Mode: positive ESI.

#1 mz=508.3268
139.1117 (1000) (C9H15O+)
198.1124 (628) (C10H16NO3+)
155.1065 (599) (C9H15O2+)
211.1325 (473) (C12H19O3+)
173.1171 (447) (C9H17O3+)
232.1118 (293) (C17H14N+)
193.1223 (275) (C12H17O2+)
172.0966 (254) (C8H14NO3+)
293.2107 (226)
109.1015 (220) (C8H13+)
Tentative composition C28H46NO7+. Estimated probability 0.63. Elutes at 5.1 min.

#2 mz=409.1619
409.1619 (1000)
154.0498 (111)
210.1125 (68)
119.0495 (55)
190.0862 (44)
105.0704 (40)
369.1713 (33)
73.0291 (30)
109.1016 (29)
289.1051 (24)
Tentative composition C22H26NaO6+. Elutes at 5.2 min.

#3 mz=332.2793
279.2315 (1000) (C18H31O2+ (2 H2O + NH3 lost))
81.0705 (661) (C6H9+)
113.0964 (621) (C7H13O+)
95.0860 (613) (C7H11+)
99.0808 (541) (C6H11O+)
109.1014 (419) (C8H13+)
67.0549 (354) (C5H7+)
71.0862 (302) (C5H11+)
133.1013 (280) (C10H13+ (C8H25NO4 lost))
85.1018 (256) (C6H13+)
Ion C18H38NO4+, likely [M+NH4]+ of C18H34O4; structure open. Estimated probability 0.97. Elutes at 5.2 min.

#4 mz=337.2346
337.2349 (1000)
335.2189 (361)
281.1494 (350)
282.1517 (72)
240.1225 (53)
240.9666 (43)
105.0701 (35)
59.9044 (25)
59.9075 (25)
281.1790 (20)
Composition C18H34NaO4+; not identified further. Another ion of the same compound would help confirm this. Elutes at 5.3 min.

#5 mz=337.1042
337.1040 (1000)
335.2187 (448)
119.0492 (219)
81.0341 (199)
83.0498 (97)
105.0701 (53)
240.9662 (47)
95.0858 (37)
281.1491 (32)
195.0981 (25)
By mass alone: 119.0492 C8H7O+, 105.0701 C8H9+, 95.0858 C7H11+, 83.0498 C5H7O+, 81.0341 C5H5O+. Formula: undetermined. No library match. Elutes at 5.5 min.

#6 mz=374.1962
119.0493 (1000) (C8H7O+)
73.0291 (226) (C3H5O2+)
285.0753 (103)
157.1012 (91) (C12H13+)
120.0526 (71)
105.0701 (59) (C8H9+)
81.0705 (49) (C6H9+)
173.1173 (43) (C9H17O3+)
95.0861 (36)
85.0653 (35)
Ion C21H28NO5+, likely [M+NH4]+ of C21H24O5; structure open. Estimated probability 0.76. Elutes at 5.6 min.

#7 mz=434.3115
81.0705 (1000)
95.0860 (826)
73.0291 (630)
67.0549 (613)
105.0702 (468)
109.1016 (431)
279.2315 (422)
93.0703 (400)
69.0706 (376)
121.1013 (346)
By mass alone: 121.1013 C9H13+, 109.1016 C8H13+, 105.0702 C8H9+, 95.0860 C7H11+, 93.0703 C7H9+, 81.0705 C6H9+. Formula: undetermined. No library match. Elutes at 5.6 min.

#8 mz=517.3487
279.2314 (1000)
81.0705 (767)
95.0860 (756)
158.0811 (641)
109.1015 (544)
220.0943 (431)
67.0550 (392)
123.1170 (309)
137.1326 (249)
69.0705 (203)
By mass alone: 158.0811 C7H12NO3+, 137.1326 C10H17+, 123.1170 C9H15+, 109.1015 C8H13+, 95.0860 C7H11+, 81.0705 C6H9+. Formula: undetermined. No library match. Elutes at 5.7 min.

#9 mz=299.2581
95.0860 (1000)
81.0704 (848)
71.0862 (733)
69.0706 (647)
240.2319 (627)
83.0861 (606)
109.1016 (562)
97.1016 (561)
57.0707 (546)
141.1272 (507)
By mass alone: 141.1272 C9H17O+, 109.1016 C8H13+, 97.1016 C7H13+, 95.0860 C7H11+, 83.0861 C6H11+, 81.0704 C6H9+. Formula: undetermined. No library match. Elutes at 5.8 min.

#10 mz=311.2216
293.2107 (1000)
99.0808 (553) (C6H11O+)
277.2159 (382)
71.0862 (375) (C5H11+)
141.1272 (373) (C9H17O+ (C9H14O3 lost))
295.2263 (362)
169.1221 (216) (C10H17O2+ (C8H14O2 lost))
294.2142 (196)
81.0704 (177) (C6H9+)
95.0860 (164) (C7H11+)
Composition C18H31O4+; not identified further. Estimated probability 1.00. Elutes at 5.8 min.

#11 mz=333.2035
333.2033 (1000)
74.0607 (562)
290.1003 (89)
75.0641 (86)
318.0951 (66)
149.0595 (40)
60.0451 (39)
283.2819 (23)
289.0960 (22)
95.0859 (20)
Composition C18H30NaO4+; not identified further. Another ion of the same compound would help confirm this. Elutes at 5.9 min.

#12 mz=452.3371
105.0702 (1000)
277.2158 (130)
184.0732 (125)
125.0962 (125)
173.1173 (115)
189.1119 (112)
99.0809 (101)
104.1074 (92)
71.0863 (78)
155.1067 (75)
Formula candidates: C26H46NO5+ (77% of fragment height). If C26H46NO5+: main product ions: 189.1119 C9H17O4+, 173.1173 C9H17O3+, 155.1067 C9H15O2+, 125.0962 C8H13O+, 105.0702 C8H9+, 104.1074 C5H14NO+, 99.0809 C6H11O+, 71.0863 C5H11+. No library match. Elutes at 6.0 min.

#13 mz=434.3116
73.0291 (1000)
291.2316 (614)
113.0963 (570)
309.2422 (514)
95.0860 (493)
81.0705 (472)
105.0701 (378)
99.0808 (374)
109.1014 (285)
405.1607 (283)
By mass alone: 113.0963 C7H13O+, 109.1014 C8H13+, 105.0701 C8H9+, 99.0808 C6H11O+, 95.0860 C7H11+, 81.0705 C6H9+. Formula: undetermined. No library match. Elutes at 6.0 min.

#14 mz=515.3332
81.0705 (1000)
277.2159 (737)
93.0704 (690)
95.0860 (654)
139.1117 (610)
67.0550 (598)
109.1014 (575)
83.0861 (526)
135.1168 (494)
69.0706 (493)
By mass alone: 139.1117 C9H15O+, 135.1168 C10H15+, 109.1014 C8H13+, 95.0860 C7H11+, 93.0704 C7H9+, 83.0861 C6H11+, 81.0705 C6H9+. Formula: undetermined. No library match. Elutes at 6.0 min.

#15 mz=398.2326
188.0552 (1000)
152.0341 (726) (C7H6NO3+)
173.1323 (297) (C13H17+)
229.1950 (279) (C17H25+ (C7H7NO4 lost))
170.0446 (235) (C7H8NO4+)
84.0450 (219) (C4H6NO+)
105.0702 (192) (C8H9+)
102.0553 (145) (C4H8NO2+)
201.1635 (144) (C15H21+ (C9H11NO4 lost))
159.1167 (139) (C12H15+)
Ion C24H32NO4+, likely [M+H]+ of C24H31NO4; structure open. Likely class: Pyrrolines. Estimated probability 0.91. Elutes at 6.1 min.
Ranked candidates for C24H31NO4 [M+H]+: 15% Altercrasin E, CC=CC1C=C2C=CC3CC(C)CCC3C2(C)C(=O)C12C(=O)NC(C(C)O)C2=O; 10% CC=CC=CC1C=CC2CC(C)C=CC2C1(C)C(O)=C1C(=O)NC(C(C)O)C1=O (in silico); 75% something else

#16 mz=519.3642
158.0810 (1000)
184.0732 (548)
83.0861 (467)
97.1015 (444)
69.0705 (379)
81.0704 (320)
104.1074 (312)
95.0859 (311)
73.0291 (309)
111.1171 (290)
By mass alone: 111.1171 C8H15+, 104.1074 C5H14NO+, 97.1015 C7H13+, 95.0859 C7H11+, 83.0861 C6H11+, 81.0704 C6H9+. Formula: undetermined. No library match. Elutes at 6.1 min.

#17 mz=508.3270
214.1071 (1000) (C10H16NO4+)
172.0966 (817) (C8H14NO3+)
332.2215 (509)
314.2112 (227)
277.2163 (173) (C18H29O2+)
350.2320 (173)
295.2263 (148)
168.1018 (139) (C9H14NO2+)
198.1123 (136) (C10H16NO3+)
333.2246 (131)
Tentative composition C28H46NO7+. Estimated probability 0.63. Elutes at 6.1 min.

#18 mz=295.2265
99.0808 (1000) (C6H11O+ (C12H20O2 lost))
71.0862 (902) (C5H11+)
179.1429 (534) (C12H19O+ (C6H12O2 lost))
277.2157 (334)
93.0703 (322) (C7H9+)
161.1324 (313) (C12H17+ (C6H14O3 lost))
81.0705 (312) (C6H9+)
135.1167 (295) (C10H15+ (C8H16O3 lost))
95.0859 (289) (C7H11+)
151.1115 (282) (C10H15O+ (C8H16O2 lost))
Ion C18H31O3+, likely [M+H]+ of C18H30O3; structure open. Likely class: Fatty Acyls. Estimated probability 0.94. Elutes at 6.3 min.

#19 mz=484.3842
89.0602 (1000) (C4H9O2+)
133.0859 (461) (C6H13O3+)
85.1017 (247) (C6H13+)
71.0862 (236) (C5H11+)
57.0707 (160) (C4H9+)
177.1121 (105) (C8H17O4+)
73.0655 (67) (C4H9O+)
83.0862 (49) (C6H11+)
90.0634 (42)
99.1173 (39)
Tentatively CCCCCCCCCCOCCOCCOCCOCCOCCOCCOCCO or a related isomer (C24H50O8, [M+NH4]+). Estimated probability 0.67. Elutes at 6.3 min.
Ranked candidates for C24H50O8 [M+NH4]+: 67% CCCCCCCCCCOCCOCCOCCOCCOCCOCCOCCO; 33% something else

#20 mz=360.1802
163.0752 (1000) (C10H11O2+ (C10H15NO3 lost))
105.0338 (218) (C7H5O+)
164.0787 (103)
[M+NH4]+ of C20H22O5; best candidate, uncertain: Di(propylene glycol) dibenzoate, CC(COCC(C)OC(=O)c1ccccc1)OC(=O)c1ccccc1. Likely class: Benzene and substituted derivatives. Estimated probability 0.63. Elutes at 6.3 min.
Ranked candidates for C20H22O5 [M+NH4]+: 63% Di(propylene glycol) dibenzoate, CC(COCC(C)OC(=O)c1ccccc1)OC(=O)c1ccccc1; 14% 2-(2-benzoyloxypropoxy)propyl benzoate, CC(COC(=O)c1ccccc1)OCC(C)OC(=O)c1ccccc1; 6% 2-(1-benzoyloxypropan-2-yloxy)propyl benzoate, CC(COC(=O)c1ccccc1)OC(C)COC(=O)c1ccccc1; 4% 3-(3-benzoyloxypropoxy)propyl benzoate, O=C(OCCCOCCCOC(=O)c1ccccc1)c1ccccc1; 13% something else

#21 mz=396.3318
89.0602 (1000) (C4H9O2+)
133.0859 (414) (C6H13O3+)
71.0862 (240) (C5H11+)
85.1017 (230) (C6H13+)
57.0707 (136) (C4H9+)
188.0553 (80)
152.0338 (54)
239.1471 (53)
177.1122 (52) (C8H17O4+)
73.0652 (50) (C4H9O+)
Tentatively 2-[2-[2-[2-(2-decoxyethoxy)ethoxy]ethoxy]ethoxy]ethanol, CCCCCCCCCCOCCOCCOCCOCCOCCO or a related isomer (C20H42O6, [M+NH4]+). Estimated probability 0.50. Elutes at 6.3 min.
Ranked candidates for C20H42O6 [M+NH4]+: 50% 2-[2-[2-[2-(2-decoxyethoxy)ethoxy]ethoxy]ethoxy]ethanol, CCCCCCCCCCOCCOCCOCCOCCOCCO; 6% CCCCC(C)CCCCOCCOCCOCCOCCOCCO; 5% CCCCCCC(C)CCOCCOCCOCCOCCOCCO; 4% CC(C)CCCCCCCOCCOCCOCCOCCOCCO; 4% CCCCCC(C)CCCOCCOCCOCCOCCOCCO; 31% something else

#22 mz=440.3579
89.0602 (1000) (C4H9O2+)
133.0858 (405) (C6H13O3+)
85.1017 (257) (C6H13+)
71.0862 (223) (C5H11+)
57.0707 (156) (C4H9+)
177.1116 (84) (C8H17O4+)
73.0654 (39)
99.1171 (39)
90.0635 (39)
105.0699 (35)
Tentatively CCCCCCCCCCOCCOCCOCCOCCOCCOCCO or a related isomer (C22H46O7, [M+NH4]+). Estimated probability 0.62. Elutes at 6.3 min.
Ranked candidates for C22H46O7 [M+NH4]+: 62% CCCCCCCCCCOCCOCCOCCOCCOCCOCCO; 6% CC(C)CCCCCCCOCCOCCOCCOCCOCCOCCO; 32% something else

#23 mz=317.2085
317.2083 (1000) (C18H30NaO3+ precursor)
105.0702 (85) (C8H9+)
272.0813 (60)
81.0704 (56) (C6H9+)
95.0861 (55) (C7H11+)
83.0858 (40) (C6H11+)
89.0601 (39)
290.0910 (35)
71.0861 (35) (C5H11+)
69.0704 (34) (C5H9+)
A weak lead: FA 18:3;O, C18H30O3, [M+Na]+. Another ion of the same compound would help confirm this. Estimated probability 0.52. Elutes at 6.5 min.

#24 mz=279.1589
149.0232 (1000) (C8H5O3+ (C8H18O lost))
95.0859 (172) (C7H11+ (C9H12O4 lost))
81.0704 (143) (C6H9+ (C10H14O4 lost))
57.0707 (108) (C4H9+)
67.0549 (100) (C5H7+)
109.1014 (97) (C8H13+ (C8H10O4 lost))
150.0265 (86)
93.0703 (63) (C7H9+ (C9H14O4 lost))
135.1166 (51) (C10H15+ (C6H8O4 lost))
107.0858 (51) (C8H11+ (C8H12O4 lost))
Tentatively Dibutyl phthalate, CCCCOC(=O)c1ccccc1C(=O)OCCCC or a related isomer (C16H22O4, [M+H]+). Estimated probability 0.65. Elutes at 6.6 min.
Ranked candidates for C16H22O4 [M+H]+: 65% Dibutyl phthalate, CCCCOC(=O)c1ccccc1C(=O)OCCCC; 6% Diisobutyl phthalate, CC(C)COC(=O)c1ccccc1C(=O)OCC(C)C; 29% something else

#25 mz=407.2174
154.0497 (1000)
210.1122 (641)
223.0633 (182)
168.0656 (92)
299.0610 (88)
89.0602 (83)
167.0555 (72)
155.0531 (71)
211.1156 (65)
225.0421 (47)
By mass alone: 168.0656 C8H10NO3+, 89.0602 C4H9O2+. Formula: undetermined. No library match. Elutes at 6.6 min.

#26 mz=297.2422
153.1272 (1000) (C10H17O+ (C8H16O2 lost))
95.0859 (700) (C7H11+)
69.0706 (586) (C5H9+)
81.0704 (586) (C6H9+)
183.1379 (518) (C11H19O2+ (C7H14O lost))
109.1015 (492) (C8H13+ (C10H20O3 lost))
67.0549 (417) (C5H7+)
135.1167 (387) (C10H15+ (C8H18O3 lost))
83.0861 (358) (C6H11+)
121.1013 (355) (C9H13+ (C9H20O3 lost))
Probably FA 18:2;O, C18H32O3, as [M+H]+. Estimated probability 0.88. Elutes at 6.8 min.

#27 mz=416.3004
73.0291 (1000) (C3H5O2+)
105.0702 (435) (C8H9+)
81.0704 (219) (C6H9+)
297.2784 (217)
119.0857 (200) (C9H11+)
95.0860 (182) (C7H11+)
291.2312 (160)
67.0550 (138) (C5H7+)
93.0704 (100) (C7H9+)
109.1016 (99) (C8H13+)
Ion C22H42NO6+, likely [M+NH4]+ of C22H38O6; structure open. Estimated probability 0.73. Elutes at 6.8 min.

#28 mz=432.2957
73.0291 (1000) (C3H5O2+)
105.0702 (181) (C8H9+)
81.0705 (156) (C6H9+)
119.0857 (146) (C9H11+)
311.2942 (112) (C20H39O2+ (C2H3NO5 lost))
95.0860 (107) (C7H11+)
93.0703 (97) (C7H9+)
67.0550 (91) (C5H7+)
69.0706 (83) (C5H9+)
109.1014 (66) (C8H13+)
Tentative composition C22H42NO7+. This spectrum alone may not be enough to confirm it. Estimated probability 0.60. Elutes at 6.9 min.

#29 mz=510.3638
239.2366 (1000) (C16H31O+)
95.0860 (405) (C7H11+)
127.0390 (367) (C6H7O3+)
109.1015 (314) (C8H13+)
83.0861 (312) (C6H11+)
71.0862 (312) (C5H11+)
57.0707 (302) (C4H9+)
85.0289 (249) (C4H5O2+)
85.1017 (247) (C6H13+)
383.2792 (244) (C22H39O5+ (C3H13NO4 lost))
Tentatively CCCCCCCCCCCCCCCC(=O)OCC1OC(OCC(O)CO)C(O)C(O)C1O or a related isomer (C25H48O9, [M+NH4]+). Estimated probability 0.51. Elutes at 6.9 min.
Ranked candidates for C25H48O9 [M+NH4]+: 23% CCCCCCCCCCCCCCCC(=O)OCC1OC(OCC(O)CO)C(O)C(O)C1O; 77% something else

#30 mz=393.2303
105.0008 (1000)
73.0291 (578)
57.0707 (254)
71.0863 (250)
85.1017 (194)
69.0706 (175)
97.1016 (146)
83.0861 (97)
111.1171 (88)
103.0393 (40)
By mass alone: 111.1171 C8H15+, 97.1016 C7H13+, 85.1017 C6H13+, 83.0861 C6H11+. Formula: undetermined. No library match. Elutes at 6.9 min.

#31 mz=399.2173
159.0085 (1000)
73.0291 (852) (C3H5O2+)
313.1803 (434)
201.1634 (418) (C15H21+ (C4H15NaO5S lost))
105.0701 (342) (C8H9+)
95.0860 (228) (C7H11+)
121.0650 (219) (C8H9O+)
67.0550 (211) (C5H7+)
81.0705 (200) (C6H9+)
57.0707 (179) (C4H9+)
Ion C19H36NaO5S+, likely [M+Na]+ of C19H36O5S; structure open. Likely class: Carboxylic acids and derivatives. Another ion of the same compound would help confirm this. Estimated probability 0.83. Elutes at 7.1 min.

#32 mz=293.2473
81.0705 (1000) (C6H9+)
95.0860 (979) (C7H11+ (C12H22O2 lost))
109.1015 (473) (C8H13+ (C11H20O2 lost))
67.0550 (437) (C5H7+)
293.2470 (352) (C19H33O2+ precursor)
107.0706 (335)
121.1013 (311) (C9H13+ (C10H20O2 lost))
89.0603 (259)
135.1168 (240) (C10H15+ (C9H18O2 lost))
123.1170 (234) (C9H15+ (C10H18O2 lost))
A weak lead: FA 18:3 methyl ester, C19H32O2, [M+H]+. Estimated probability 0.81. Elutes at 7.2 min.

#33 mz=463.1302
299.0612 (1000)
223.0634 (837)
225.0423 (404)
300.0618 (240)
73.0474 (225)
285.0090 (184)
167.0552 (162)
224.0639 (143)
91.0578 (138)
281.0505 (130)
Formula: undetermined. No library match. Elutes at 7.4 min.

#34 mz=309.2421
81.0705 (1000) (C6H9+)
95.0860 (779) (C7H11+)
277.2158 (747)
67.0549 (587) (C5H7+)
93.0703 (560) (C7H9+)
109.1014 (555) (C8H13+)
151.1117 (554) (C10H15O+ (C9H18O2 lost))
149.1324 (521) (C11H17+ (C8H16O3 lost))
107.0857 (497) (C8H11+)
83.0861 (444) (C6H11+)
A weak lead: FA 18:3;O methyl ester, C19H32O3, [M+H]+. Estimated probability 0.62. Elutes at 7.4 min.

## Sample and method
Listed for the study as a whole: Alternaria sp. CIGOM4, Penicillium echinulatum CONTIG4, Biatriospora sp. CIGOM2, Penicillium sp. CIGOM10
Mass spectrometer: Q Exactive Plus
Extract: methanol-chloroform 1:1, defatted with hexane
Material: fungal solid rice culture extract
Title: SELECTED DEEP SEA SEDIMENT FUNGI CIGOM 20211012
Repository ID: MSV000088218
